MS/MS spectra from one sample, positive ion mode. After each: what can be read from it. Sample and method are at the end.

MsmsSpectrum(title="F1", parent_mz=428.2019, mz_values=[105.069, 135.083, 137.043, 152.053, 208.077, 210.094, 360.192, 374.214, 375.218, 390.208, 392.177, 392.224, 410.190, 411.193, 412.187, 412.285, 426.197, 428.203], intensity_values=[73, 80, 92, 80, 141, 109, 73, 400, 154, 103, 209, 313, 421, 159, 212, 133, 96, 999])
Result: Neutral losses: H2O to 410.190, HCl to 392.224. Fragments with one fitting formula: 105.069 C8H9+. tR 181 s.

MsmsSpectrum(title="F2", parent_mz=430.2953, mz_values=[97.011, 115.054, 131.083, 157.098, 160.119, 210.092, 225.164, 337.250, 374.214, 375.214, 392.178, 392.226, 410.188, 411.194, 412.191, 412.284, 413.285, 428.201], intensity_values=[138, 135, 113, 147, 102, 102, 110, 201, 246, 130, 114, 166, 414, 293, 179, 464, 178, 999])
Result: Best ion formula, uncertain: C26H40NO4+. Much of the strong signal is not assigned to this ion. tR 182 s.

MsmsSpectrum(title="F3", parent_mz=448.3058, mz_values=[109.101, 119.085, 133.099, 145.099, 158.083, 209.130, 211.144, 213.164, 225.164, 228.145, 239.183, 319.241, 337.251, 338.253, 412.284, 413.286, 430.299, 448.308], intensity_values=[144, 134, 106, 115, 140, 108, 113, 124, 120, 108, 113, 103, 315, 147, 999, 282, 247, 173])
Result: Neutral losses: 2 H2O to 412.284. Fragments with one fitting formula: 119.085 C9H11+, 109.101 C8H13+. tR 182 s.

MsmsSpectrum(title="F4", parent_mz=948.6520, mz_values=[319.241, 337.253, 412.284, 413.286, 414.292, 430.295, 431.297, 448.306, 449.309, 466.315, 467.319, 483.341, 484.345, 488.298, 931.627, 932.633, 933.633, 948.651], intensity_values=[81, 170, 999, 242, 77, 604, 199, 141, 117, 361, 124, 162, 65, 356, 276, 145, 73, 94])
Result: [2M+NH4]+ of C26H43NO6; a weak lead is glycocholic acid, CC(CCC(=O)NCC(=O)O)C1CCC2C3C(O)CC4CC(O)CCC4(C)C3CC(O)C12C or something close to it. Another ion of the same compound would help confirm this. (p = 0.62). tR 183 s.
Peak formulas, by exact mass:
319.241 C24H31+
337.253 C24H33O+
412.284 C26H38NO3+
430.295 C26H40NO4+
448.306 C26H42NO5+
449.309 C23H45O8+
483.341 C26H47N2O6+
931.627 C52H87N2O12+ (loss of NH3)
932.633 C52H88N2O12+•
948.651 C52H90N3O12+ precursor

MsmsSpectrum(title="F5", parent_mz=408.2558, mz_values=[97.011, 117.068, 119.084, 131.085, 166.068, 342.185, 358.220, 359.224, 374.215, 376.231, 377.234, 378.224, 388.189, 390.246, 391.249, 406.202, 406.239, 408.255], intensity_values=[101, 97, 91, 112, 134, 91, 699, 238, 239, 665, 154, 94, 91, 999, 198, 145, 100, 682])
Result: Ranked ion formulas (unconfirmed): C23H38NO3S+ (66% of fragment height). Neutral losses: H2O to 390.246, CH4O to 376.231. Fragments with one fitting formula: 131.085 C10H11+. tR 184 s.

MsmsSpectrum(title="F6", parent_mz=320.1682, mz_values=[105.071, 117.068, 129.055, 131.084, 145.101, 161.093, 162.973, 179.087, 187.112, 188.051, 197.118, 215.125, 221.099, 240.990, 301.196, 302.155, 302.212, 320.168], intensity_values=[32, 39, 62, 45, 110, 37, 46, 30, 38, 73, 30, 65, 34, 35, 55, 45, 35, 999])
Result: Best ion formula, uncertain: C18H26NO2S+. This scan alone may not settle the call. tR 185 s.

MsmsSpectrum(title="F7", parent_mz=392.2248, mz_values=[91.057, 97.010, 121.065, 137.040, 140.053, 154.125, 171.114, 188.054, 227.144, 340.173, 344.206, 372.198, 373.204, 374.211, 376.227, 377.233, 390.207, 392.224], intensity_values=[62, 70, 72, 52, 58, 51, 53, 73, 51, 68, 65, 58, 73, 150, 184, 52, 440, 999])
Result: Unknown. tR 185 s.

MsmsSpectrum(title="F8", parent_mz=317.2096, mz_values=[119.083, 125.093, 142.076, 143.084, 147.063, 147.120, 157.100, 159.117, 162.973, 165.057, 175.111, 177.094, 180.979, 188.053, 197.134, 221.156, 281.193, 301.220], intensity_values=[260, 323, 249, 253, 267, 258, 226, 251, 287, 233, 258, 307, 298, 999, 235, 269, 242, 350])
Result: Fragments with one fitting formula: 159.117 C12H15+. tR 187 s.

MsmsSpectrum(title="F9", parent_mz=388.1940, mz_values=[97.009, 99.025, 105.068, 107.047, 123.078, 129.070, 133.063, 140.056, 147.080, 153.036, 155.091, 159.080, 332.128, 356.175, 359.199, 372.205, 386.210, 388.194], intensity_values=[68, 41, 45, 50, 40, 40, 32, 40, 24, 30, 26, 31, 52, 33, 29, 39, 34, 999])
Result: Fragments with one fitting formula: 129.070 C10H9+. tR 189 s.

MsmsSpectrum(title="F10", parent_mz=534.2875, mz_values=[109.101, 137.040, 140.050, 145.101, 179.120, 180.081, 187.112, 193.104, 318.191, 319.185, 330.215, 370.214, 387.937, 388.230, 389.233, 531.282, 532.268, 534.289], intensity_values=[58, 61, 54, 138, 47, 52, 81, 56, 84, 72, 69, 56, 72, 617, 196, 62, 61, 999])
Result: Neutral losses: C6H10O4 to 388.230. Fragments with one fitting formula: 145.101 C11H13+, 109.101 C8H13+. tR 190 s.

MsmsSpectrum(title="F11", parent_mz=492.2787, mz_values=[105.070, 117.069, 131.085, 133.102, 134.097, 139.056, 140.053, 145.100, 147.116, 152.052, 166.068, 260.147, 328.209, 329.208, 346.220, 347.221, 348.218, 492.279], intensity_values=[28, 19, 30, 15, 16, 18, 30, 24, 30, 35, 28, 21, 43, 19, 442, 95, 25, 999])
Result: Best ion formula, uncertain: C27H42NO5S+. (p = 0.81). tR 193 s.
Peak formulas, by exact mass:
105.070 C8H9+
117.069 C9H9+
131.085 C10H11+
140.053 C7H10NS+
145.100 C11H13+
147.116 C11H15+
152.052 C8H10NS+
166.068 C9H12NS+
260.147 C16H22NS+
328.209 C21H30NS+
346.220 C21H32NOS+
492.279 C27H42NO5S+ precursor

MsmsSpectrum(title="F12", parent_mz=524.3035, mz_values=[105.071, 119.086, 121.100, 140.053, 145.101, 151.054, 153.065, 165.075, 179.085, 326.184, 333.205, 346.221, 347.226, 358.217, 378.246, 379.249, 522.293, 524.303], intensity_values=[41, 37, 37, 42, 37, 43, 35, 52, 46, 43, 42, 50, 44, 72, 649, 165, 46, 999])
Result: Best ion formula, uncertain: C28H46NO6S+. (p = 0.68). tR 194 s.
Peak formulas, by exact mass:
105.071 C8H9+
119.086 C9H11+
140.053 C7H10NS+
145.101 C11H13+
151.054 C12H7+
165.075 C6H13O5+
179.085 C14H11+
333.205 C20H29O4+
347.226 C18H35O4S+
358.217 C25H28NO+
378.246 C22H36NO2S+
524.303 C28H46NO6S+ precursor

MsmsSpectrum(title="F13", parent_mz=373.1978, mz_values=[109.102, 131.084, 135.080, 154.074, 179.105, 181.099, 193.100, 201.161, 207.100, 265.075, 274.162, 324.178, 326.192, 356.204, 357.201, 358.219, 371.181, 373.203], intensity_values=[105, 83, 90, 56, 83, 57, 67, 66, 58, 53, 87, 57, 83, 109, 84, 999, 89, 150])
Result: Best ion formula, uncertain: C20H30NaO5+. This scan alone may not settle the call. Much of the strong signal is not assigned to this ion. tR 195 s.

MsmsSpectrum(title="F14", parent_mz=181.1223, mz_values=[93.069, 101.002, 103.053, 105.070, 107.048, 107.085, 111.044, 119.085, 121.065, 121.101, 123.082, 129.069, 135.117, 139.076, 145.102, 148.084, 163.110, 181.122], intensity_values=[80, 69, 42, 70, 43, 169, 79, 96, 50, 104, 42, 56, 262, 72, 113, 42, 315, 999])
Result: [M+H]+ of C11H16O2, probably Dihydroactinidiolide, CC1(C)CCCC2(C)OC(=O)C=C12. (p = 0.80). tR 196 s.
Peak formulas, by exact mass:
105.070 C8H9+ (loss of C3H8O2)
107.048 C7H7O+ (loss of C4H10O)
107.085 C8H11+ (loss of C3H6O2)
111.044 C6H7O2+ (loss of C5H10)
119.085 C9H11+ (loss of C2H6O2)
121.065 C8H9O+ (loss of C3H8O)
121.101 C9H13+ (loss of C2H4O2)
135.117 C10H15+ (loss of CH2O2)
139.076 C8H11O2+ (loss of C3H6)
145.102 C11H13+ (loss of 2 H2O)
181.122 C11H17O2+ precursor
Structure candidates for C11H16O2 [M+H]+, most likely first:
Dihydroactinidiolide, CC1(C)CCCC2(C)OC(=O)C=C12, p=0.80
not listed, p=0.20

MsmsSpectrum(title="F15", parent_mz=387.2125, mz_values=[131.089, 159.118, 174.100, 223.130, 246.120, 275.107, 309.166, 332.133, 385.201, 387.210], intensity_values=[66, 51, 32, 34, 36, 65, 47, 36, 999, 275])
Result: Best ion formula, uncertain: C21H32NaO5+. Another ion of the same compound would help confirm this. tR 197 s.

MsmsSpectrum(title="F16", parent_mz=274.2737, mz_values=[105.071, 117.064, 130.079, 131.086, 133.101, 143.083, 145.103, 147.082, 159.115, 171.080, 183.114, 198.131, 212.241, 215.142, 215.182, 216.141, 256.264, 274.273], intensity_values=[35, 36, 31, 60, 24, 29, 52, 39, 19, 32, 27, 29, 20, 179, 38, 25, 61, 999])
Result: The ion is C16H36NO2+. This scan alone may not settle the call. tR 198 s.

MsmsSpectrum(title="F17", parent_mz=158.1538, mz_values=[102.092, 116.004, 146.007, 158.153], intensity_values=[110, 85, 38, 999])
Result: Ion C9H20NO+, likely [M+H]+ of C9H19NO; structure open. tR 199 s.

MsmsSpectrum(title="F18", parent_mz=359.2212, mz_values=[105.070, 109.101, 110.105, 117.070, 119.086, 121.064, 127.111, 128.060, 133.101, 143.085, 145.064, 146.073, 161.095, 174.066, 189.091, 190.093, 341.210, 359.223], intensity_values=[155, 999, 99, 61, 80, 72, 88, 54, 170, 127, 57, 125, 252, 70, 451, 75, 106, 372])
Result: Ion C22H31O4+, likely [M+H]+ of C22H30O4; structure open. (p = 0.84). tR 205 s.
Peak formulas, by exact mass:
105.070 C8H9+
109.101 C8H13+
117.070 C9H9+
119.086 C9H11+
121.064 C8H9O+
127.111 C8H15O+
133.101 C10H13+
143.085 C11H11+
145.064 C10H9O+
146.073 C10H10O+•
189.091 C12H13O2+
341.210 C22H29O3+ (loss of H2O)
359.223 C22H31O4+ precursor
Structure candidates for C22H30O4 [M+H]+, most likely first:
CC(C=CC=C(C)C(=O)CC12OC1(C)CC(O)CC2(C)C)=CC=CC=O (in silico), p=0.11
not listed, p=0.89

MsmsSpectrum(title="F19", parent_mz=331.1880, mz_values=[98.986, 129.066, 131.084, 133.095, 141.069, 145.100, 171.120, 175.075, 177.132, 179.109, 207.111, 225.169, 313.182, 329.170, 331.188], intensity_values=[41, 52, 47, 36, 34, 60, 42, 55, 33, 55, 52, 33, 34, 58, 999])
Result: Best ion formula, uncertain: C18H28NaO4+. This scan alone may not settle the call. tR 217 s.

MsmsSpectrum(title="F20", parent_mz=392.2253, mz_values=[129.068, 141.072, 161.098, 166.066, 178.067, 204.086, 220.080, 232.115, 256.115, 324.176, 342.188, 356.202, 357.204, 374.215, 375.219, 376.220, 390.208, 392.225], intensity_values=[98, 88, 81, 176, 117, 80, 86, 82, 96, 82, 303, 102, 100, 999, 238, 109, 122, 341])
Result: Neutral losses: H2O to 374.215, 2 H2O to 356.202. tR 220 s.

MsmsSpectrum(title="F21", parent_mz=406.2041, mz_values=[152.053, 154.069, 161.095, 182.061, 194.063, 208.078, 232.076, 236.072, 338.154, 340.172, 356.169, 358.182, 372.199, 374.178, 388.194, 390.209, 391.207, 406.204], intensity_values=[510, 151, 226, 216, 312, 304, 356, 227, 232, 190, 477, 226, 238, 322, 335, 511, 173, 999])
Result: Ranked ion formulas (unconfirmed): C22H32NO4S+ (96% of fragment height). If right, neutral C22H31NO4S, [M+H]+. Under C22H32NO4S+: assigned ions: 388.194 C22H30NO3S+, 374.178 C21H28NO3S+, 358.182 C21H28NO2S+, 356.169 C21H26NO2S+, 340.172 C21H26NOS+, 236.072 C12H14NO2S+, 208.078 C11H14NOS+, 194.063 C10H12NOS+, 161.095 C11H13O+, 154.069 C8H12NS+, 152.053 C8H10NS+. Neutral losses: H2O to 388.194, CH4O to 374.178. tR 225 s.

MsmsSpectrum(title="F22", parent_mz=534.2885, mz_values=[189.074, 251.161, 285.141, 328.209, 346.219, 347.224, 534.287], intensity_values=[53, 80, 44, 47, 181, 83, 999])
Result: Best ion formula, uncertain: C29H44NO6S+. (p = 0.59). tR 240 s.
Peak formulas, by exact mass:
189.074 C12H13S+
285.141 C14H23NO3S+•
328.209 C21H30NS+
346.219 C21H32NOS+
534.287 C29H44NO6S+ precursor
Structure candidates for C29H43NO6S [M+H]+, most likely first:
CCC1C(=O)C2(CCC2)C(O)CC(=O)OC(C(C)=Cc2csc(C)n2)CC2OC2(C)CCCC(C)C1O, p=0.43
not listed, p=0.57

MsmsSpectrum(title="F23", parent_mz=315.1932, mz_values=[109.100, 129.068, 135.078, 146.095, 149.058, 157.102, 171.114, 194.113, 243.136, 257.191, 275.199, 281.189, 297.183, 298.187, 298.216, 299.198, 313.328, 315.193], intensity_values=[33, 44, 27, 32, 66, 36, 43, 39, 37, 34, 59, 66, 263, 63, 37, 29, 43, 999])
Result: Best ion formula, uncertain: C18H28NaO3+. (p = 0.74). tR 243 s.
Peak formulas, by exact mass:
109.100 C8H13+
135.078 C7H12NaO+
149.058 C7H10NaO2+
157.102 C12H13+
257.191 C18H25O+ (loss of H3NaO2)
297.183 C18H26NaO2+ (loss of H2O)
315.193 C18H28NaO3+ precursor

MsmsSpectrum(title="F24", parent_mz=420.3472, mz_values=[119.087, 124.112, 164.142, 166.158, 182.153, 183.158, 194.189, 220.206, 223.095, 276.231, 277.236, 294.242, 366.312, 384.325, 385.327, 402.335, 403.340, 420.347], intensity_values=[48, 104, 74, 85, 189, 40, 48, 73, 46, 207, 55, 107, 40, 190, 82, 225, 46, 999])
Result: Ion C26H46NO3+, likely [M+H]+ of C26H45NO3; structure open. (p = 0.79). tR 249 s.
Peak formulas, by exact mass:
124.112 C8H14N+
164.142 C11H18N+
182.153 C11H20NO+
220.206 C15H26N+
276.231 C18H30NO+
294.242 C18H32NO2+
384.325 C26H42NO+ (loss of 2 H2O)
402.335 C26H44NO2+ (loss of H2O)
420.347 C26H46NO3+ precursor

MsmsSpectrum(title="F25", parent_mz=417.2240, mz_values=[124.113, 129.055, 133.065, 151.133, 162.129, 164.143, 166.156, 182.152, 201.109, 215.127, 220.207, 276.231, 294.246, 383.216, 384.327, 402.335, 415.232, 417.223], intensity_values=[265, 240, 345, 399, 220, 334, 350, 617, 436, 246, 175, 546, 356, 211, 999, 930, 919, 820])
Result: Fragments with one fitting formula: 164.143 C11H18N+, 129.055 C6H9O3+. tR 253 s.

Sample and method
Organism: Cyanobacteria
Instrument: maXis
Study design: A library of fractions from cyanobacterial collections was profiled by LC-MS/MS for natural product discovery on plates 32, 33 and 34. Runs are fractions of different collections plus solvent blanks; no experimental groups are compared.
Dataset: Cyanobacteria Plate 32 33 34
